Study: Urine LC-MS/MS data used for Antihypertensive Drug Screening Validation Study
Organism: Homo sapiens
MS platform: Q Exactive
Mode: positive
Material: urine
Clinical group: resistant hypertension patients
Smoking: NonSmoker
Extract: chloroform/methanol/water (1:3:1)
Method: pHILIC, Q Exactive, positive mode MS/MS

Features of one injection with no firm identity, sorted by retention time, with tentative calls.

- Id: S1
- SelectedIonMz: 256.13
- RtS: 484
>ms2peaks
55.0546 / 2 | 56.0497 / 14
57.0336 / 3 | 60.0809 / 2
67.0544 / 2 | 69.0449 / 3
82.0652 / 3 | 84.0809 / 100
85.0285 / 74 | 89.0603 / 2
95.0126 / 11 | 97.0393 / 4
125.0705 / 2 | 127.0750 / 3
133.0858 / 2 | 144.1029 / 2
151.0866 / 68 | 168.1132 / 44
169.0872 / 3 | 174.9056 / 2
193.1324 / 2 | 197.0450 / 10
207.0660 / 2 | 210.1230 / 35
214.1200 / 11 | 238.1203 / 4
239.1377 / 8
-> By mass alone: 168.1132 C8H14N3O+, 151.0866 C8H11N2O+, 95.0126 C5H3O2+, 85.0285 C4H5O2+, 84.0809 C5H10N+, 56.0497 C3H6N+.

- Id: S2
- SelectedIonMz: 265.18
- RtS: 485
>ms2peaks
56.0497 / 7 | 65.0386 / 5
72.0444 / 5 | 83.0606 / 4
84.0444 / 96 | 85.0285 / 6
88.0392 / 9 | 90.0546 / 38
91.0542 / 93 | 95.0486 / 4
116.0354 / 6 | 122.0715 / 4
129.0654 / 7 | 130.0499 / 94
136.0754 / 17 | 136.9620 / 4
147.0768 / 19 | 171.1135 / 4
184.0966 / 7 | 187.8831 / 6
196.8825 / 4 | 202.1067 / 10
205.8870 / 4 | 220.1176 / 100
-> By mass alone: 91.0542 C7H7+, 85.0285 C4H5O2+, 72.0444 C3H6NO+, 65.0386 C5H5+, 56.0497 C3H6N+.

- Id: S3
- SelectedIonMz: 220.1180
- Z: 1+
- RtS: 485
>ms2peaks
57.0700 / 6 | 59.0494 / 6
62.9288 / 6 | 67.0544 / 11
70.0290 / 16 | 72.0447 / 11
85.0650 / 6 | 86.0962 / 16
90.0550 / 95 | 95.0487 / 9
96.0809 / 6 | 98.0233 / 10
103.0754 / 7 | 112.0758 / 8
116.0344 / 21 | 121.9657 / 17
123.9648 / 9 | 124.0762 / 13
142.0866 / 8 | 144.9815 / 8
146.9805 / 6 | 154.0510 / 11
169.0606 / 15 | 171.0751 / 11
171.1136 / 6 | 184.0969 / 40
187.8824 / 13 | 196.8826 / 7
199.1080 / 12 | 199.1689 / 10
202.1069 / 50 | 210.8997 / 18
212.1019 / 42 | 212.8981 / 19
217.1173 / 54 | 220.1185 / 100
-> By mass alone: 142.0866 C7H12NO2+, 116.0344 C4H6NO3+, 112.0758 C6H10NO+, 103.0754 C5H11O2+, 96.0809 C6H10N+, 90.0550 C3H8NO2+, 86.0962 C5H12N+, 85.0650 C5H9O+, 72.0447 C3H6NO+, 70.0290 C3H4NO+, 67.0544 C5H7+, 59.0494 C3H7O+, 57.0700 C4H9+.

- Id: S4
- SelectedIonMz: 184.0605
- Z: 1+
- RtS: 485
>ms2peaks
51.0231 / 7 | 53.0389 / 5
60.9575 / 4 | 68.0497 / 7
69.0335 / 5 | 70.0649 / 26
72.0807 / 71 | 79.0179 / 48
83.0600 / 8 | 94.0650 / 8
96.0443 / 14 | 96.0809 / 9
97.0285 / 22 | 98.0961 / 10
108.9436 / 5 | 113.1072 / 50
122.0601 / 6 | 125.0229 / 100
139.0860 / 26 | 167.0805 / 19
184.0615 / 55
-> By mass alone: 122.0601 C7H8NO+, 97.0285 C5H5O2+, 96.0809 C6H10N+, 96.0443 C5H6NO+, 94.0650 C6H8N+, 79.0179 C5H3O+, 70.0649 C4H8N+, 69.0335 C4H5O+, 68.0497 C4H6N+, 53.0389 C4H5+, 51.0231 C4H3+.

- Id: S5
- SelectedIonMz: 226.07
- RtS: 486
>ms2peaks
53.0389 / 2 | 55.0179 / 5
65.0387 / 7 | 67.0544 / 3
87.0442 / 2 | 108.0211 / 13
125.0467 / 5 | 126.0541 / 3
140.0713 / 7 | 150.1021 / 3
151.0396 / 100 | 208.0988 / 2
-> By mass alone: 65.0387 C5H5+, 55.0179 C3H3O+.

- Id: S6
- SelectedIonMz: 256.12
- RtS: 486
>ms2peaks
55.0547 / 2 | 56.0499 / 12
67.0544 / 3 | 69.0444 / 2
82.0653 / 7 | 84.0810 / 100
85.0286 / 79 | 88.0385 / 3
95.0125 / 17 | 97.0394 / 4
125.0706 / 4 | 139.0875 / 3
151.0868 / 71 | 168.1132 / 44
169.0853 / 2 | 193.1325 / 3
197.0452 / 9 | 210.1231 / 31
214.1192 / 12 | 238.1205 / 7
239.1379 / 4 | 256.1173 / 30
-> By mass alone: 168.1132 C8H14N3O+, 151.0868 C8H11N2O+, 85.0286 C4H5O2+, 84.0810 C5H10N+, 82.0653 C5H8N+, 56.0499 C3H6N+.

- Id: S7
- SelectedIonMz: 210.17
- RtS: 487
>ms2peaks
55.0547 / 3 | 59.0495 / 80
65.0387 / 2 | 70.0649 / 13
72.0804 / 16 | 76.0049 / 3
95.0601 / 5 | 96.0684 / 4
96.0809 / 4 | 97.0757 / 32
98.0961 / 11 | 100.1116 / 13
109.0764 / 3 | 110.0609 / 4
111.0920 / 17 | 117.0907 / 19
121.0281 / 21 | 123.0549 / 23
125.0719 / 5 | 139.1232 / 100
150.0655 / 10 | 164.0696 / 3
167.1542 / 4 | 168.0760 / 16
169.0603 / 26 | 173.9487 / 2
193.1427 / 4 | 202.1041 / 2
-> By mass alone: 139.1232 C8H15N2+, 111.0920 C6H11N2+, 97.0757 C5H9N2+, 95.0601 C5H7N2+.

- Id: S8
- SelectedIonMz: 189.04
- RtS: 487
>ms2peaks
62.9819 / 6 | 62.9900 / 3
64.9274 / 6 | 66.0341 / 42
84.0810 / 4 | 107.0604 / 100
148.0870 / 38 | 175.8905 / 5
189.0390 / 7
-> By mass alone: 66.0341 C4H4N+.

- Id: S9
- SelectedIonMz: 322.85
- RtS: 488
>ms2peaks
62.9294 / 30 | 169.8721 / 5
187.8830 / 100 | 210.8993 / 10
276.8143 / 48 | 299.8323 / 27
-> Reads as inorganic or metal-containing ion. (p = 0.80)

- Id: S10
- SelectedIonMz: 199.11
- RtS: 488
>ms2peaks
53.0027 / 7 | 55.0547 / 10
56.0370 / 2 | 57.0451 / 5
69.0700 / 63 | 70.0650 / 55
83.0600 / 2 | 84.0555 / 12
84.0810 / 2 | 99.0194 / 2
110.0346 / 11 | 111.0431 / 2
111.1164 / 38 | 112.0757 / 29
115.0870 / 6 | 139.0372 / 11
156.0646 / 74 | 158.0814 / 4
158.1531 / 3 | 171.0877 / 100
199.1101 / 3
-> By mass alone: 115.0870 C5H11N2O+, 111.1164 C8H15+, 69.0700 C5H9+, 55.0547 C4H7+.

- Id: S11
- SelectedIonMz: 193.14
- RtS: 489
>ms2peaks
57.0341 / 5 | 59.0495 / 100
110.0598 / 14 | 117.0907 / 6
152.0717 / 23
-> By mass alone: 117.0907 C6H13O2+.

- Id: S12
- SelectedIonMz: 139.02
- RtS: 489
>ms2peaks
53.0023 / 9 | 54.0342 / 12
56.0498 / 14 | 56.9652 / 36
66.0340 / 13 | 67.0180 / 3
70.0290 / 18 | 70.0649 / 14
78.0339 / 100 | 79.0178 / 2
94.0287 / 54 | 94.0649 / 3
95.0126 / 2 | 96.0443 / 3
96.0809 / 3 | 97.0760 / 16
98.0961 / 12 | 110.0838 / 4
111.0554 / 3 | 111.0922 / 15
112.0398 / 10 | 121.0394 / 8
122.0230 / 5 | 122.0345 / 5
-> By mass alone: 78.0339 C5H4N+, 66.0340 C4H4N+.

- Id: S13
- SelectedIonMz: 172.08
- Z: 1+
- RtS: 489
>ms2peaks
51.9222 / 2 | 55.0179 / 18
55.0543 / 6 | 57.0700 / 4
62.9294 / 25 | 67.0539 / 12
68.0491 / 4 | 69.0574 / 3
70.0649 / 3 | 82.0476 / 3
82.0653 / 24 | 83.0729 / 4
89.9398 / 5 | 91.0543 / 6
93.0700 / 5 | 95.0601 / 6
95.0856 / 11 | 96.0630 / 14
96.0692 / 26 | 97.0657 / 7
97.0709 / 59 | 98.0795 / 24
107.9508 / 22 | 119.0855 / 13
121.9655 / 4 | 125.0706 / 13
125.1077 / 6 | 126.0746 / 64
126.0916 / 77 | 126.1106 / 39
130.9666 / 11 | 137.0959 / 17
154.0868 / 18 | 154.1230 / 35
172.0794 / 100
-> Ion formula C7H11N2O3+; adduct and structure open. The selected precursor is its M+1 isotope peak.

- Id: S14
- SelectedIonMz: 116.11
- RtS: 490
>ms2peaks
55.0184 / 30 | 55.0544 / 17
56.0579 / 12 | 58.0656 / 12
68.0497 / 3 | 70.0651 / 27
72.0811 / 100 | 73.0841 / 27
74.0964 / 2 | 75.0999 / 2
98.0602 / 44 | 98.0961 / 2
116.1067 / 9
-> No confident match or formula.

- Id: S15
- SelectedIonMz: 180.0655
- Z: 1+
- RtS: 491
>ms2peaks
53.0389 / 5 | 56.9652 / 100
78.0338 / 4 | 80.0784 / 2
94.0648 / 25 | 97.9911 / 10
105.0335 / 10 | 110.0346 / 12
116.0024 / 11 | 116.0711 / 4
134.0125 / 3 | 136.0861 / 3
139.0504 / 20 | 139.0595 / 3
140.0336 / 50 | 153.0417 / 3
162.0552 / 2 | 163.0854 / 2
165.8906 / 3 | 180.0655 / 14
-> By mass alone: 139.0504 C6H7N2O2+, 110.0346 C4H4N3O+, 94.0648 C6H8N+.

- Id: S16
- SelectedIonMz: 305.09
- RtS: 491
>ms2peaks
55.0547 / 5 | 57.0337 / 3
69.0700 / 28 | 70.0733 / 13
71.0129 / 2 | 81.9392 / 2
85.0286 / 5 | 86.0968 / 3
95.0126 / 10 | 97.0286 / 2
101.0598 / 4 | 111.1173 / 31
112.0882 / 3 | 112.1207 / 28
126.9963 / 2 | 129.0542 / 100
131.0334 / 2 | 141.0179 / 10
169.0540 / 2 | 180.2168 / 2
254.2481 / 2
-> By mass alone: 111.1173 C8H15+, 95.0126 C5H3O2+, 69.0700 C5H9+, 55.0547 C4H7+.
